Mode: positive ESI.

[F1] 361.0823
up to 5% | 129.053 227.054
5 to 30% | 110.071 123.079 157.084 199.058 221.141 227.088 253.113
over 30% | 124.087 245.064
Small ions: 124.087 C6H10N3+, 110.071 C5H8N3+. Formula: undetermined. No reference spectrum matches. It comes off at 308 s.

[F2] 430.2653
up to 5% | 110.072 121.086 [C5H13O3+] 412.229
5 to 30% | 103.076 [C5H11O2+] 107.071 [C4H11O3+] 117.055 [C5H9O3+] 122.071 123.080 [C8H11O+] 124.088 131.071 [C6H11O3+] 147.065 [C6H11O4+] 163.097 [C7H15O4+] 175.097 [C8H15O4+] 177.113 [C8H17O4+]
over 30% | 87.044 [C4H7O2+] 89.060 [C4H9O2+] 103.039 [C4H7O3+] 133.086 [C6H13O3+]
[M+NH4]+ of C18H36O10; best candidate, uncertain: CCOC(=O)COCCOCCOCCOCCOCCOCCOCCO. Class: Carboxylic acids and derivatives. It comes off at 318 s.
Chance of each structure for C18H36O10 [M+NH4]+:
  CCOC(=O)COCCOCCOCCOCCOCCOCCOCCO, p=69%
  COC(=O)CCOCCOCCOCCOCCOCCOCCOCCO, p=5%
  other, p=26%

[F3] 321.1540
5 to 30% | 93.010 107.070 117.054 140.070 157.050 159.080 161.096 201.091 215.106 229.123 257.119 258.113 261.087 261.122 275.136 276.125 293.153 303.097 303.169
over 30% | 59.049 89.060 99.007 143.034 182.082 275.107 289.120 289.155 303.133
Small ions: 143.034 C6H7O4+, 117.054 C5H9O3+, 107.070 C4H11O3+, 99.007 C4H3O3+, 89.060 C4H9O2+, 59.049 C3H7O+. Formula: undetermined. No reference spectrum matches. It comes off at 327 s.

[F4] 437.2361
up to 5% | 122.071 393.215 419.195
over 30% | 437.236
Tentative composition C18H38NaO10+. This scan alone may not settle the call. It comes off at 330 s.

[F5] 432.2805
up to 5% | 117.054 [C5H9O3+] 122.071
5 to 30% | 87.044 [C4H7O2+] 107.070 [C4H11O3+ from *OCCOCCO] 177.112 [C8H17O4+ from *CCOCCOCCOCCO] 281.107
over 30% | 89.060 [C4H9O2+ from *CCOCCO] 133.086 [C6H13O3+ from *CCOCCOCCO]
Likely Nonaethylene glycol, OCCOCCOCCOCCOCCOCCOCCOCCOCCO (C18H38O10, [M+NH4]+). Class: Organooxygen compounds. It comes off at 335 s.
Chance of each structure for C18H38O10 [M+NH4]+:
  Nonaethylene glycol, OCCOCCOCCOCCOCCOCCOCCOCCOCCO, p=84%
  other, p=16%

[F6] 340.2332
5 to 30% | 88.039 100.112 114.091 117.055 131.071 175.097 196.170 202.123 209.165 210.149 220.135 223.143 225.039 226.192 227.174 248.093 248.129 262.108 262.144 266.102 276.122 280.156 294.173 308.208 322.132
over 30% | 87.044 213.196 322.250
Neutral losses: CH4O to 308.208. Small ions: 131.071 C6H11O3+, 117.055 C5H9O3+, 114.091 C6H12NO+, 100.112 C6H14N+, 88.039 C3H6NO2+, 87.044 C4H7O2+. Formula: undetermined. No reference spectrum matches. It comes off at 337 s.

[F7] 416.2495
up to 5% | 87.044 [C4H7O2+]
5 to 30% | 59.049 [C3H7O+] 89.060 [C4H9O2+ from *CCOCCO] 133.086 [C6H13O3+ from *CCOCCOCCO] 161.081 [C7H13O4+]
over 30% | 117.055 [C5H9O3+]
Likely COC(=O)COCCOCCOCCOCCOCCOCCOCCO (C17H34O10, [M+NH4]+). Class: Carboxylic acids and derivatives. It comes off at 342 s.
Chance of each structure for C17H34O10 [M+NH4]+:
  COC(=O)COCCOCCOCCOCCOCCOCCOCCO, p=70%
  O=C(O)CCOCCOCCOCCOCCOCCOCCOCCO, p=4%
  other, p=26%

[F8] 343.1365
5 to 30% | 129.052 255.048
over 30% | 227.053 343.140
Candidate ion formulas, none certain: C14H24NaO8+ 0.80. Top candidate: [M+Na]+ of C14H24O8. Under C14H24NaO8+: fragments: 255.048 C9H12NaO7+, 227.053 C8H12NaO6+, 129.052 C4H10NaO3+. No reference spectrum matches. It comes off at 344 s.

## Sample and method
Source given for the study: environmental samples
Mass spectrometer: Q Exactive
Preparation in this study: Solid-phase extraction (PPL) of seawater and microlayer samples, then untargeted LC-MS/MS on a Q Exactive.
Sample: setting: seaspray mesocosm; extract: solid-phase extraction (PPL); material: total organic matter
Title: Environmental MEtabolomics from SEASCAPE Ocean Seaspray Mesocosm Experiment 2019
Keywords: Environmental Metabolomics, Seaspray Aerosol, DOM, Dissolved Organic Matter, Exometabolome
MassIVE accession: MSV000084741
